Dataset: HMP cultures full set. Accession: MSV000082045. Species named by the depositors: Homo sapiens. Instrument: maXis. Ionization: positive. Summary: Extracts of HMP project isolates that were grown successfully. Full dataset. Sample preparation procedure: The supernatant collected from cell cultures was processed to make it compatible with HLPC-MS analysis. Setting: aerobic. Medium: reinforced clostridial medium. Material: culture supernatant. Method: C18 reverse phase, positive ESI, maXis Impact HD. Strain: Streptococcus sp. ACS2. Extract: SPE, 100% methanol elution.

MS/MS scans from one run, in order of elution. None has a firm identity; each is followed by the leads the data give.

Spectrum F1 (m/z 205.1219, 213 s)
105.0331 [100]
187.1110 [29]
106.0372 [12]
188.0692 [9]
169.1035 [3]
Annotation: Tentative composition C13H17O2+. A better scan would help confirm this. (p = 0.82)

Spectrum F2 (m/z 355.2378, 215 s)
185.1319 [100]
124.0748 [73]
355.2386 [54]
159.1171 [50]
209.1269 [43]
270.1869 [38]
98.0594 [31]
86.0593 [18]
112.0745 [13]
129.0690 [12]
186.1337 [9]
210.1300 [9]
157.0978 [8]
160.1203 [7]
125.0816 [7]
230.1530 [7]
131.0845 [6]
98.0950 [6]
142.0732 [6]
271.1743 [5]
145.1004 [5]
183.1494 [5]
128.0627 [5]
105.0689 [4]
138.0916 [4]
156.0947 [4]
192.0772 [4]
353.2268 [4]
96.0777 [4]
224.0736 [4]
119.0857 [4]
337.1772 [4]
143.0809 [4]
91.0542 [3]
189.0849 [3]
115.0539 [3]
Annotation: Assigned ions: 185.1319 C14H17+, 159.1171 C12H15+, 124.0748 C7H10NO+. Tentative composition C22H31N2O2+. (p = 0.77)

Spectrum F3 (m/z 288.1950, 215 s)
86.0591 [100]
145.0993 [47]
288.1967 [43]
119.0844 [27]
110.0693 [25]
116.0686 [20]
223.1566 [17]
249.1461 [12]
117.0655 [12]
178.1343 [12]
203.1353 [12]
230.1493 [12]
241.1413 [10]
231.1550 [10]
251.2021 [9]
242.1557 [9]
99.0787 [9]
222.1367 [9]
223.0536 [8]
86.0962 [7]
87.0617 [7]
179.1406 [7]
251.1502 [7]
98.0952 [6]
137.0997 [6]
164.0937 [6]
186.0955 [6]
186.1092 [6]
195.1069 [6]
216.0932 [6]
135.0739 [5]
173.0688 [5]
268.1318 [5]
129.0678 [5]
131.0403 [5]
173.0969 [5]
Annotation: Fragments: 145.0993 C11H13+, 119.0844 C9H11+, 86.0591 C4H8NO+. Tentative composition C18H26NO2+. (p = 0.59)

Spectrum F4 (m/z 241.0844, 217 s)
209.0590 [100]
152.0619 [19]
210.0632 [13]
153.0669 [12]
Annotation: Likely Methyl 2-benzoylbenzoate, COC(=O)c1ccccc1C(=O)c1ccccc1 (C15H12O3, [M+H]+). (p = 0.78).
Structure candidates for C15H12O3 [M+H]+, most likely first: Methyl 2-benzoylbenzoate, COC(=O)c1ccccc1C(=O)c1ccccc1, p=0.78; not listed, p=0.22

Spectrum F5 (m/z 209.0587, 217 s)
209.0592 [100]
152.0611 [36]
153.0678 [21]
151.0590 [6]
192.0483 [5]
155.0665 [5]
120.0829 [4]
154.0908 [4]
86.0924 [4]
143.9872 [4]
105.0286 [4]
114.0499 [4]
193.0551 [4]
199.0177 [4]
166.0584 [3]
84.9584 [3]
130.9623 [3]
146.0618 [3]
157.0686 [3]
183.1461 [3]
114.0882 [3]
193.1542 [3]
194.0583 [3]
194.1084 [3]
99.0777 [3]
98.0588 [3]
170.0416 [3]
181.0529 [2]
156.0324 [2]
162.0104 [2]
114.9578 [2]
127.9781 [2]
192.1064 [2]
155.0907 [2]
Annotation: Tentatively Phenanthrenequinone, O=C1C(=O)c2ccccc2-c2ccccc21 or a related isomer (C14H8O2, [M+H]+). A better scan would help confirm this. (p = 0.56).
Structure candidates for C14H8O2 [M+H]+, most likely first: Phenanthrenequinone, O=C1C(=O)c2ccccc2-c2ccccc21, p=0.35; 5-ethenylacenaphthylene-1,2-dione, C=Cc1ccc2c3c(cccc13)C(=O)C2=O, p=0.03; O=C1C=Cc2cccc3cccc(c23)C1=O, p=0.03; not listed, p=0.59

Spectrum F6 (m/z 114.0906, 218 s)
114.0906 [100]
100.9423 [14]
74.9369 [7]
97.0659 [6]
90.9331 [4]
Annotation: Tentative composition C6H12NO+. A better scan would help confirm this.

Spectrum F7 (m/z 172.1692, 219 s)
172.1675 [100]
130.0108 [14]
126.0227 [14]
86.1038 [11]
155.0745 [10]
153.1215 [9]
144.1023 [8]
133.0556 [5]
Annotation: Tentative composition C10H22NO+.

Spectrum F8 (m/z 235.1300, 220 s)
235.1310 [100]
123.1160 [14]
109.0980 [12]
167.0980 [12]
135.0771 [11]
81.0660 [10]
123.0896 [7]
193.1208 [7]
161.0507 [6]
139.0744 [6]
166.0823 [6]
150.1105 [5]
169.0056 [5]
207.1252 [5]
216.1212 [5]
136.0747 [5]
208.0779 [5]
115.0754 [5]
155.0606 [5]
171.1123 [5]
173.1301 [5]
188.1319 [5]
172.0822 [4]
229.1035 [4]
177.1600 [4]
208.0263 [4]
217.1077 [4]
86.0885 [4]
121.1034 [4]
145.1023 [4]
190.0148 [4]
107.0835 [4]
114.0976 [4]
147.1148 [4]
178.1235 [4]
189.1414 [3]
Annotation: Fragments: 193.1208 C12H17O2+, 135.0771 C7H12NaO+, 123.1160 C9H15+. Tentative composition C12H20NaO3+.
